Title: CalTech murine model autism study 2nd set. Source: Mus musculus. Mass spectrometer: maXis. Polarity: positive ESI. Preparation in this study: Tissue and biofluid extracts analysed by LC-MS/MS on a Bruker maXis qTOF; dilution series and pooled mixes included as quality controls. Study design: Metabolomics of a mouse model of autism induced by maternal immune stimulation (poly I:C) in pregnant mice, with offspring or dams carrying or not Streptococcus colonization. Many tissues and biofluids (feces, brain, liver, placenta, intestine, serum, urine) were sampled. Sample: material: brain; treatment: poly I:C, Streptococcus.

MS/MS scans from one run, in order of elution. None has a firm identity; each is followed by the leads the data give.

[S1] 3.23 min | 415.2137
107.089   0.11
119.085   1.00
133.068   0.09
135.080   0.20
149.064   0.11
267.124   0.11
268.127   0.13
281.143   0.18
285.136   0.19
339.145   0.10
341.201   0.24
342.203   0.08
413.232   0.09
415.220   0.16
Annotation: Best ion formula, uncertain: C24H31O6+.
Fragment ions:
285.136 C14H21O6+
267.124 C14H19O5+
135.080 C9H11O+
119.085 C9H11+

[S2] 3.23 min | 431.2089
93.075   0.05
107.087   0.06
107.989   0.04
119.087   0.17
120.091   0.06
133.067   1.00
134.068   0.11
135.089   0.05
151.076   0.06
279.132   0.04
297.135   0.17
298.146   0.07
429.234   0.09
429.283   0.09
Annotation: Best ion formula, uncertain: C24H31O7+. A better scan would help confirm this.
Fragment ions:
297.135 C15H21O6+
151.076 C9H11O2+
133.067 C9H9O+
119.087 C9H11+
107.087 C8H11+

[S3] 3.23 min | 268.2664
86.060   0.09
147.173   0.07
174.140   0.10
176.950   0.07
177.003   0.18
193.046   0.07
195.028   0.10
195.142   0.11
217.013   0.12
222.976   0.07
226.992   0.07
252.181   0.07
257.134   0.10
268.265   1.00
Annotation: Best ion formula, uncertain: C17H34NO+. This ion alone may not settle the call.

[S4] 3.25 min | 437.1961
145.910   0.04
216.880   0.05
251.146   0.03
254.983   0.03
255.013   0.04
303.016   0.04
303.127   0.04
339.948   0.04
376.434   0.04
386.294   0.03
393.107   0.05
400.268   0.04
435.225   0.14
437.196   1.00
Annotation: Best ion formula, uncertain: C24H30NaO6+. This ion alone may not settle the call.

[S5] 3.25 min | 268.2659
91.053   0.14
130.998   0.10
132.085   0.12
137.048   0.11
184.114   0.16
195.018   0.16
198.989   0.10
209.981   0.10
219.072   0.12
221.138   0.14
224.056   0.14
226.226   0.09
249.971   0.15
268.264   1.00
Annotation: Best ion formula, uncertain: C17H34NO+. This ion alone may not settle the call.

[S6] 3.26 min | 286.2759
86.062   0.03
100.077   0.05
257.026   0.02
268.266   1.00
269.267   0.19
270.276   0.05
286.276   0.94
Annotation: Likely formula C17H35NO2 ([M+H]+, ion C17H36NO2+). A better scan would help confirm this.
Candidates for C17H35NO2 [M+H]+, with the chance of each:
0.07 3-dehydro-15-methylhexadecasphinganine, CC(C)CCCCCCCCCCCC(=O)C(N)CO
0.93 other
Fragment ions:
286.276 C17H36NO2+ (precursor)
268.266 C17H34NO+ (loss of H2O)
100.077 C5H10NO+

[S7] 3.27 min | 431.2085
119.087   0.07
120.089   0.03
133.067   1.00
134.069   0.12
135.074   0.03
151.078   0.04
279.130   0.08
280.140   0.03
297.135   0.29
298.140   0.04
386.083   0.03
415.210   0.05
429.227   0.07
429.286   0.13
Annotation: Best ion formula, uncertain: C24H31O7+. A better scan would help confirm this.
Fragment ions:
297.135 C15H21O6+
133.067 C9H9O+
119.087 C9H11+

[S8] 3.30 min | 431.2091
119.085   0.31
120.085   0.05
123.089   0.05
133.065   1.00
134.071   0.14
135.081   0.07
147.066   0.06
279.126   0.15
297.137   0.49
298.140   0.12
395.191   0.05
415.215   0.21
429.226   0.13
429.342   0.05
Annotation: Best ion formula, uncertain: C24H31O7+. A better scan would help confirm this.
Fragment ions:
395.191 C24H27O5+ (loss of 2 H2O)
297.137 C15H21O6+
279.126 C15H19O5+
147.066 C6H11O4+
135.081 C9H11O+
133.065 C9H9O+
119.085 C9H11+
